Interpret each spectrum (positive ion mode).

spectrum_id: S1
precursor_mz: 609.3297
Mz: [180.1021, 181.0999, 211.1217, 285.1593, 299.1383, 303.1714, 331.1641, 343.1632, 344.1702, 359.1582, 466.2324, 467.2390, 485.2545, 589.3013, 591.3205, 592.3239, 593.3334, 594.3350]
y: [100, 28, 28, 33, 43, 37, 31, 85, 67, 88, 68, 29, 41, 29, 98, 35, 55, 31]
ann: ["C10H14NO2+", "C14H13+", "C14H15N2+", "C17H21N2O2+", "C17H19N2O3+", null, "C18H23N2O4+", "C19H23N2O4+", "C16H26NO7+", "C19H23N2O5+", "C26H32N3O5+", "C28H35O6+", null, null, null, null, null, null]
Assignment: Tentative composition C33H45N4O7+. tR 2.8 min.

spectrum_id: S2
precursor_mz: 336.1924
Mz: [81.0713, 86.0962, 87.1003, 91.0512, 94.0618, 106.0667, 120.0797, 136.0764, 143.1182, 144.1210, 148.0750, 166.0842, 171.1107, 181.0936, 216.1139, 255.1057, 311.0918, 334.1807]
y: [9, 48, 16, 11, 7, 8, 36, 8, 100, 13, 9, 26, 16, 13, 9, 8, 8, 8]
ann: [null, "C5H12N+", null, null, null, null, "C8H10N+", null, "C7H15N2O+", null, "C9H10NO+", null, null, null, null, null, null, null]
Assignment: Tentative composition C17H26N3O4+. tR 2.6 min.
Chance of each structure for C17H25N3O4 [M+H]+: 38% Gly-Leu-Phe, CC(C)CC(NC(=O)CN)C(=O)NC(Cc1ccccc1)C(=O)O | 4% Leu-Gly-Phe, CC(C)CC(N)C(=O)NCC(=O)NC(Cc1ccccc1)C(=O)O | 3% Gly-Ile-Phe, CCC(C)C(NC(=O)CN)C(=O)NC(Cc1ccccc1)C(=O)O | 55% none of these

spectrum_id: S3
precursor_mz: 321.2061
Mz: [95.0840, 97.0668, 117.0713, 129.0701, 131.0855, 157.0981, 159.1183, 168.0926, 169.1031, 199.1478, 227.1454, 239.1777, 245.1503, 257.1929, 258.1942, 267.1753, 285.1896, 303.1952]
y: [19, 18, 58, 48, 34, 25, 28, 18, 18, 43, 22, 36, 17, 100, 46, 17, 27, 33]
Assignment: The ion is C19H29O4+. Some main peaks are unassigned, so the spectrum may be mixed. tR 3.0 min.

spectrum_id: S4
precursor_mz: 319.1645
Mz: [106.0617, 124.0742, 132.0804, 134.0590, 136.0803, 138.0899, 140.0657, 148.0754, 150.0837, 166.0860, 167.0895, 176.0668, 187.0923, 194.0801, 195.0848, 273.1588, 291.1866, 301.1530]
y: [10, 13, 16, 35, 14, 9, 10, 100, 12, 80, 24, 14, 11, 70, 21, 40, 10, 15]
ann: [null, null, "C9H10N+", "C8H8NO+", null, "C8H12NO+", null, "C9H10NO+", null, "C9H12NO2+", null, null, null, "C10H12NO3+", null, "C16H21N2O2+ (CH2O2 lost)", null, "C17H21N2O3+ (H2O lost)"]
Assignment: Ion C17H23N2O4+, likely [M+H]+ of C17H22N2O4; structure open. tR 2.8 min.

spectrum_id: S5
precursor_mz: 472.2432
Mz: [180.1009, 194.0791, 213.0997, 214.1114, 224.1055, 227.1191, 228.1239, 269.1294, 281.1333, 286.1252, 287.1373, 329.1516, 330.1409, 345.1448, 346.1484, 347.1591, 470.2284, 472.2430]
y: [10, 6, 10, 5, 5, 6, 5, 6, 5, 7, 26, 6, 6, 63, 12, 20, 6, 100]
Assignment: Formula candidates: C21H40NNaO7P+, score 0.14. tR 2.9 min.

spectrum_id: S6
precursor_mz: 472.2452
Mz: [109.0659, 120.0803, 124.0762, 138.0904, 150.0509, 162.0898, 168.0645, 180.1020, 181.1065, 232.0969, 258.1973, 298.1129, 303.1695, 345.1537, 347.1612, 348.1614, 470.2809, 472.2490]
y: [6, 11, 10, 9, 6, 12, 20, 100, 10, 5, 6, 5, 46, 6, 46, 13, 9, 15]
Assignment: Small ions: 124.0762 C7H10NO+, 120.0803 C8H10N+. tR 2.9 min.

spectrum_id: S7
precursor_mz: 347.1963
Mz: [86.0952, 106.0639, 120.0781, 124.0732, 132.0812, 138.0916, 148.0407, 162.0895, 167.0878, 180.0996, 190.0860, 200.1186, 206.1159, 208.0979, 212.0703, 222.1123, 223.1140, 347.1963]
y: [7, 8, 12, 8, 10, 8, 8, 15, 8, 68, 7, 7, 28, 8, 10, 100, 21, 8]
ann: ["C5H12N+", "C7H8N+", null, null, "C9H10N+", "C8H12NO+", null, null, null, null, "C11H12NO2+", null, "C12H16NO2+", null, null, "C12H16NO3+", null, "precursor"]
Assignment: Tentative composition C19H27N2O4+. tR 2.6 min.

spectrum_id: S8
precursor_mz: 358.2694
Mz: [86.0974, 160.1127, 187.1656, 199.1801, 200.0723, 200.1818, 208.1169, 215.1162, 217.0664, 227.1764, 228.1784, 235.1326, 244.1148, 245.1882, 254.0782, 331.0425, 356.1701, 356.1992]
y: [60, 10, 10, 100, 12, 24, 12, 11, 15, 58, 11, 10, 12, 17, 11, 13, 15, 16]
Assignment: Tentative composition C18H36N3O4+. This scan alone may not settle the call. tR 2.7 min.

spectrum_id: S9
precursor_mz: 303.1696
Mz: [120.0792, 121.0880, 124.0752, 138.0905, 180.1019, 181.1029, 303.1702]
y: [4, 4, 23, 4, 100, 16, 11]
ann: [null, null, "C7H10NO+", "C8H12NO+", "C10H14NO2+", null, "precursor"]
Assignment: Ion C17H23N2O3+, likely [M+H]+ of C17H22N2O3; structure open. This scan alone may not settle the call. tR 2.6 min.

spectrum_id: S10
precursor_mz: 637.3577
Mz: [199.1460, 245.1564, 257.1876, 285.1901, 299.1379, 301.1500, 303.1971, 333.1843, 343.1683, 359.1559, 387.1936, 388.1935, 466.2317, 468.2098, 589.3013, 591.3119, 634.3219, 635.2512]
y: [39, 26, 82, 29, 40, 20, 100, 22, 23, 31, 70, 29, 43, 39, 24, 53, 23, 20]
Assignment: Losses from the precursor: C2H6O to 591.3119. tR 2.9 min.

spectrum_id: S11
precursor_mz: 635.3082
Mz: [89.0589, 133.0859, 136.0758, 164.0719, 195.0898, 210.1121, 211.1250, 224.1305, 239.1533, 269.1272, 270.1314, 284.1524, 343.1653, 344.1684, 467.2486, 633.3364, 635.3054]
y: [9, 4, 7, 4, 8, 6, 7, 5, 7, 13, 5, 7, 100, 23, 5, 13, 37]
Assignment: Small ions: 136.0758 C8H10NO+, 89.0589 C4H9O2+. tR 2.7 min.

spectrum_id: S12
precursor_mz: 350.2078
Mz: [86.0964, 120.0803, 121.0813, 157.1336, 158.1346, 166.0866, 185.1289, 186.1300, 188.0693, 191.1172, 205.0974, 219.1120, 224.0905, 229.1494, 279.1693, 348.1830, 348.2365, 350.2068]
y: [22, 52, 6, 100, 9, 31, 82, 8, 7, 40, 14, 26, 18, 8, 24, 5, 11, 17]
ann: ["C5H12N+", "C8H10N+", null, "C8H17N2O+", null, "C9H12NO2+", "C9H17N2O2+", null, "C11H10NO2+", "C11H15N2O+", "C11H13N2O2+", "C12H15N2O2+", "C11H14NO4+", null, "C15H23N2O3+ (C3H5NO lost)", null, null, "precursor"]
Assignment: [M+H]+ of C18H27N3O4; a weak lead is Ala-Leu-Phe, CC(C)CC(NC(=O)C(C)N)C(=O)NC(Cc1ccccc1)C(=O)O or something close to it. Likely class: Polypeptides. tR 2.6 min.
Chance of each structure for C18H27N3O4 [M+H]+: 40% Ala-Leu-Phe, CC(C)CC(NC(=O)C(C)N)C(=O)NC(Cc1ccccc1)C(=O)O | 4% Ala-Ile-Phe, CCC(C)C(NC(=O)C(C)N)C(=O)NC(Cc1ccccc1)C(=O)O | 3% Ala-Phe-Leu, CC(C)CC(NC(=O)C(Cc1ccccc1)NC(=O)C(C)N)C(=O)O | 53% none of these

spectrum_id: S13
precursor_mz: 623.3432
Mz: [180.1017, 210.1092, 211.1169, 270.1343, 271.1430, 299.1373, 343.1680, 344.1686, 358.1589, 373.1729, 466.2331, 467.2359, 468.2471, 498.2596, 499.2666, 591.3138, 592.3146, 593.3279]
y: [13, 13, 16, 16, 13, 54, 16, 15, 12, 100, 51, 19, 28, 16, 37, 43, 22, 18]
ann: ["C10H14NO2+", null, null, "C13H20NO5+", "C16H19N2O2+", "C17H19N2O3+", "C24H23O2+", "C16H26NO7+", "C15H24N3O7+", null, null, null, "C26H34N3O5+", null, "C29H39O7+", "C33H43N4O6+ (CH4O lost)", null, "C33H45N4O6+ (CH2O lost)"]
Assignment: Ion C34H47N4O7+, likely [M+H]+ of C34H46N4O7; structure open. This scan alone may not settle the call. tR 2.8 min.

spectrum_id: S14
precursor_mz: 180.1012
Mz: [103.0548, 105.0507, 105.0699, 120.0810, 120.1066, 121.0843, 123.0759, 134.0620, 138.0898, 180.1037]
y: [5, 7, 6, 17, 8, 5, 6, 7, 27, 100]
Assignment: Losses from the precursor: C2H2O to 138.0898, C2H4O2 to 120.0810, C2H5NO2 to 105.0699. Small ions: 120.0810 C8H10N+, 105.0699 C8H9+, 103.0548 C8H7+. Commonly read as 120.0810 (phenylalanine immonium), though other structures fit. tR 2.7 min.

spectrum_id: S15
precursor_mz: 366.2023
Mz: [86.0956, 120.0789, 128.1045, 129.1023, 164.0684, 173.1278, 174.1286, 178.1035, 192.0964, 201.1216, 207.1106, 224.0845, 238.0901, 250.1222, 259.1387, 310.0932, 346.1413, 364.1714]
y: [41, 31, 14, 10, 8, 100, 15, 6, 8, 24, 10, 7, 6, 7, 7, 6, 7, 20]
ann: ["C5H12N+", null, null, "C6H13N2O+", null, "C8H17N2O2+", null, null, "C6H14N3O4+", "C9H17N2O3+", null, null, null, "C17H16NO+", null, null, null, null]
Assignment: Ion C18H28N3O5+, likely [M+H]+ of C18H27N3O5; structure open. tR 2.6 min.
Chance of each structure for C18H27N3O5 [M+H]+: 20% Ser-Leu-Phe, CC(C)CC(NC(=O)C(N)CO)C(=O)NC(Cc1ccccc1)C(=O)O | 15% Leu-Ser-Phe, CC(C)CC(N)C(=O)NC(CO)C(=O)NC(Cc1ccccc1)C(=O)O | 7% Ser-Ile-Phe, CCC(C)C(NC(=O)C(N)CO)C(=O)NC(Cc1ccccc1)C(=O)O | 4% Leu-Phe-Ser, CC(C)CC(N)C(=O)NC(Cc1ccccc1)C(=O)NC(CO)C(=O)O | 3% Ser-Phe-Leu, CC(C)CC(NC(=O)C(Cc1ccccc1)NC(=O)C(N)CO)C(=O)O | 51% none of these

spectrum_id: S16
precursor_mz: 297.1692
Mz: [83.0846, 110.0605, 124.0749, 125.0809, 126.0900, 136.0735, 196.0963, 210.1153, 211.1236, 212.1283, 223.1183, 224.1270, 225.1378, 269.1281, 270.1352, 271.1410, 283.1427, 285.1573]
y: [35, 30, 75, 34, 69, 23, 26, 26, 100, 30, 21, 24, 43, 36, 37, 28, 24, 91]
ann: ["C6H11+", "C6H8NO+", "C7H10NO+", null, "C7H12NO+", "C6H8N4+•", null, "C14H14N2+•", "C14H15N2+ (C3H6N2O lost)", null, null, null, "C15H17N2+ (C2H4N2O lost)", null, null, null, null, null]
Assignment: Ion C17H21N4O+, likely [M+H]+ of C17H20N4O; structure open. This scan alone may not settle the call. tR 2.8 min.
Chance of each structure for C17H20N4O [M+H]+: 33% Vapitadine, NC(=O)c1cnc2n1CCc1ccccc1C21CCNCC1 | 67% none of these

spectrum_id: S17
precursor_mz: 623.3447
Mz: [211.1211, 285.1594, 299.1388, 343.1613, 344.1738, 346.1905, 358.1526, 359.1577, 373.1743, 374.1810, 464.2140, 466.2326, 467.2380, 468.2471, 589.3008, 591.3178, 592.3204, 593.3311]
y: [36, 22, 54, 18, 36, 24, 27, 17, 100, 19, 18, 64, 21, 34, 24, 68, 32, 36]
ann: ["C14H15N2+", "C17H21N2O2+", "C17H19N2O3+", null, "C22H22N3O+", "C22H24N3O+", "C22H20N3O2+", "C19H23N2O5+", "C20H25N2O5+", "C20H26N2O5+•", "C26H30N3O5+", "C26H32N3O5+", null, "C26H34N3O5+", "C33H41N4O6+ (CH6O lost)", "C33H43N4O6+ (CH4O lost)", null, "C33H45N4O6+ (CH2O lost)"]
Assignment: Ion C34H47N4O7+, likely [M+H]+ of C34H46N4O7; structure open. This scan alone may not settle the call. tR 2.9 min.

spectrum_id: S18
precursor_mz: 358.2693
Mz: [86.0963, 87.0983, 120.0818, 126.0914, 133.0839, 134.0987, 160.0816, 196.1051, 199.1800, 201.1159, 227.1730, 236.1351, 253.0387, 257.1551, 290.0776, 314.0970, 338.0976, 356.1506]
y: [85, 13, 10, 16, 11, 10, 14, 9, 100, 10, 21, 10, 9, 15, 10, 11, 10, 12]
ann: ["C5H12N+", null, null, "C7H12NO+", null, null, null, null, "C11H23N2O+", null, null, null, null, null, null, null, null, null]
Assignment: Tentative composition C18H36N3O4+. tR 2.7 min.
Chance of each structure for C18H35N3O4 [M+H]+: 15% Ile-Ile-Ile, CCC(C)C(N)C(=O)NC(C(=O)NC(C(=O)O)C(C)CC)C(C)CC | 12% Leu-leu-leu, CC(C)CC(N)C(=O)NC(CC(C)C)C(=O)NC(CC(C)C)C(=O)O | 6% Leu-Ile-Ile, CCC(C)C(NC(=O)C(NC(=O)C(N)CC(C)C)C(C)CC)C(=O)O | 5% Leu-Leu-Ile, CCC(C)C(NC(=O)C(CC(C)C)NC(=O)C(N)CC(C)C)C(=O)O | 5% Ile-Ile-Leu, CCC(C)C(N)C(=O)NC(C(=O)NC(CC(C)C)C(=O)O)C(C)CC | 57% none of these

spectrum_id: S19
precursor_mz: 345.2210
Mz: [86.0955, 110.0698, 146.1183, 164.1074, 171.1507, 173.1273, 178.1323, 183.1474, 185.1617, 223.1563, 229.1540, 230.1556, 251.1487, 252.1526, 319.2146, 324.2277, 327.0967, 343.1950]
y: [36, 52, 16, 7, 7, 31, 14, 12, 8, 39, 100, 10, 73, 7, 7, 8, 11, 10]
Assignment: Small ions: 86.0955 C5H12N+. Commonly read as 86.0955 (leucine or isoleucine immonium), though other structures fit. tR 2.7 min.

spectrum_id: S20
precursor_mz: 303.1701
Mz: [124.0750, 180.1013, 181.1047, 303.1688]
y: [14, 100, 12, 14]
ann: ["C7H10NO+", "C10H14NO2+", null, "precursor"]
Assignment: Tentative composition C17H23N2O3+. tR 2.6 min.

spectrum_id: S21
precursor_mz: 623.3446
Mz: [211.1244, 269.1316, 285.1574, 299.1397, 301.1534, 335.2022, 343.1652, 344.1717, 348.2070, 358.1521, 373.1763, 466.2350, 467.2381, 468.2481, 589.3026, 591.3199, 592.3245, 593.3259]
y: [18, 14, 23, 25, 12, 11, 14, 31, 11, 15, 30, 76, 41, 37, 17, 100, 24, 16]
ann: [null, "C21H17+", "C17H21N2O2+", "C17H19N2O3+", "C17H21N2O3+", null, "C19H23N2O4+", "C19H24N2O4+•", "C22H26N3O+", "C22H20N3O2+", null, null, "C26H33N3O5+•", "C26H34N3O5+", "C33H41N4O6+ (CH6O lost)", null, null, null]
Assignment: Ion C34H47N4O7+, likely [M+H]+ of C34H46N4O7; structure open. tR 2.9 min.

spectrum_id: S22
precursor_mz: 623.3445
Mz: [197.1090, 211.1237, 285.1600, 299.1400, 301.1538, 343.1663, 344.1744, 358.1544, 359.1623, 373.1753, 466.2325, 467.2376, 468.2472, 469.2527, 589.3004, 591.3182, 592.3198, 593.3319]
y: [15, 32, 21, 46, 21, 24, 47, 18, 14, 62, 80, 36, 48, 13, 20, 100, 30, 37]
ann: [null, null, "C17H21N2O2+", null, "C17H21N2O3+", null, "C22H22N3O+", "C22H20N3O2+", "C24H23O3+", "C20H25N2O5+", "C26H32N3O5+", null, "C26H34N3O5+", null, "C33H41N4O6+ (CH6O lost)", "C33H43N4O6+ (CH4O lost)", null, "C33H45N4O6+ (CH2O lost)"]
Assignment: Ion C34H47N4O7+, likely [M+H]+ of C34H46N4O7; structure open. tR 2.9 min.

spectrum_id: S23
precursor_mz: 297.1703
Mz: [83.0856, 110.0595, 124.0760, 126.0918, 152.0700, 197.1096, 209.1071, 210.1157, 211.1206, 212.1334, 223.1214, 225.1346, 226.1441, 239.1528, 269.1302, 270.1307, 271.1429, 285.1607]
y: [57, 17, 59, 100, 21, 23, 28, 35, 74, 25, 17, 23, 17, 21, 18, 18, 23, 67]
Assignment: Tentative composition C17H21N4O+. This scan alone may not settle the call. tR 2.9 min.

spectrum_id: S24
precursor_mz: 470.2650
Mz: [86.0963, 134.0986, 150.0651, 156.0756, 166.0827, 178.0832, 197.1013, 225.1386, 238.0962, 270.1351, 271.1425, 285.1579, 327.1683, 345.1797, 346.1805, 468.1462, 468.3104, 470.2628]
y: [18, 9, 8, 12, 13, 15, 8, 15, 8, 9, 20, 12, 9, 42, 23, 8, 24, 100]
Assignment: Small ions: 156.0756 C6H10N3O2+, 86.0963 C5H12N+. Commonly read as 86.0963 (leucine or isoleucine immonium), though other structures fit. tR 2.8 min.

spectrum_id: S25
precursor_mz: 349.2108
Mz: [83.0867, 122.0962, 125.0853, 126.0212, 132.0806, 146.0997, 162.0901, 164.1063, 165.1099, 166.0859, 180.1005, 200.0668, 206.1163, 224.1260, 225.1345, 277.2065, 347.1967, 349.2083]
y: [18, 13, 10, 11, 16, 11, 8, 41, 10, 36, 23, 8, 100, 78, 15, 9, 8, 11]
ann: [null, "C8H12N+", null, null, "C9H10N+", null, "C10H12NO+", "C10H14NO+", null, "C9H12NO2+", "C10H14NO2+", null, "C12H16NO2+", "C12H18NO3+", "C12H19NO3+•", null, null, "precursor"]
Assignment: Tentative composition C19H29N2O4+. This scan alone may not settle the call. tR 2.8 min.

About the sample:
Source: Homo sapiens
MS platform: maXis
Clinical group: healthy
Extract: methanol-water (1:1)
Material: feces
Method: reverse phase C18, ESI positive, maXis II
Study: twin study
